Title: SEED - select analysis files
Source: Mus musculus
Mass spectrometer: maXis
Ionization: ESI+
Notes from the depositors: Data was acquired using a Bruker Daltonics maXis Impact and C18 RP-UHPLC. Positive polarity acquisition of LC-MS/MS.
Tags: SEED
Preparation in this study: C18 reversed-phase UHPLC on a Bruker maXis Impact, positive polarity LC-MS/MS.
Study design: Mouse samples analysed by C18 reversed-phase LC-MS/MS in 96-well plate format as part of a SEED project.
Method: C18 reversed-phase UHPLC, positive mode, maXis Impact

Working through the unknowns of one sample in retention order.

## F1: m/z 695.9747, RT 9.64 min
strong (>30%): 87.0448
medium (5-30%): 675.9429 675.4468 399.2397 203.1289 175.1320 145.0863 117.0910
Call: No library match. Formula: undetermined. Low-mass fragments fit 145.0863 C7H13O3+, 87.0448 C4H7O2+.

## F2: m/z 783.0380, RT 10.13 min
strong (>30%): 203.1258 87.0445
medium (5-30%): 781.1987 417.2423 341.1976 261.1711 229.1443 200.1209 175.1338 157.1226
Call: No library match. Formula: undetermined. Low-mass fragments fit 157.1226 C9H17O2+, 87.0445 C4H7O2+.

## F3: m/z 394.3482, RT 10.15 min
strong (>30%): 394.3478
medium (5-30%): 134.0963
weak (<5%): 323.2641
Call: Tentatively DODPA, CC(C)(C)CC(C)(C)c1ccc(Nc2ccc(C(C)(C)CC(C)(C)C)cc2)cc1 (C28H43N, [M+H]+). Class: Benzene and substituted derivatives.
Peak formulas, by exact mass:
  394.3478 precursor
  134.0963 C9H12N+
Chance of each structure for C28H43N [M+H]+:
  53% DODPA, CC(C)(C)CC(C)(C)c1ccc(Nc2ccc(C(C)(C)CC(C)(C)C)cc2)cc1
  8% CCCCCC(C)(C)c1ccc(Nc2ccc(C(C)(C)CCCCC)cc2)cc1
  6% CCC(C)(C)C(C)(C)c1ccc(Nc2ccc(C(C)(C)C(C)(C)CC)cc2)cc1
  33% none of these

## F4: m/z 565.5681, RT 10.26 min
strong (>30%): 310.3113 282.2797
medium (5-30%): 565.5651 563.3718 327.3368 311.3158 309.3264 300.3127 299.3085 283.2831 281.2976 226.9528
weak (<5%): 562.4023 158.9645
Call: Likely N-[2-(hexadecanoylamino)ethyl]octadecanamide, CCCCCCCCCCCCCCCCCC(=O)NCCNC(=O)CCCCCCCCCCCCCCC or a close isomer (C36H72N2O2, [M+H]+). Class: Fatty Acyls. A better scan would help confirm this.
Peak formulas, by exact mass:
  565.5651 precursor
  327.3368 C20H43N2O+
  310.3113 C20H40NO+
  309.3264 C20H41N2+
  282.2797 C18H36NO+
Chance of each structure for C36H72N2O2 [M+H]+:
  73% N-[2-(hexadecanoylamino)ethyl]octadecanamide, CCCCCCCCCCCCCCCCCC(=O)NCCNC(=O)CCCCCCCCCCCCCCC
  27% none of these

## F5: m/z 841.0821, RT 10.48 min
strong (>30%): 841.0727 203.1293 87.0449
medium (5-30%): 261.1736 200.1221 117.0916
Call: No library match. Formula: undetermined. Low-mass fragments fit 117.0916 C6H13O2+, 87.0449 C4H7O2+.

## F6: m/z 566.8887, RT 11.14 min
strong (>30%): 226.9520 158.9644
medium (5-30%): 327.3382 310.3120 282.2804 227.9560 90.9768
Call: Likely inorganic or metal-containing ion.

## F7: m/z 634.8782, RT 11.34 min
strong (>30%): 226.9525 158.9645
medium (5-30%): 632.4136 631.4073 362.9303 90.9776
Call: Likely inorganic or metal-containing ion.

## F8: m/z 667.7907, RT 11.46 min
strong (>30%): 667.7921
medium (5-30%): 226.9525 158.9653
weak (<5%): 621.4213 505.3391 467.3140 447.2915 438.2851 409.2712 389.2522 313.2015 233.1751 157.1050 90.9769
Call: Likely inorganic or metal-containing ion. A better scan would help confirm this.
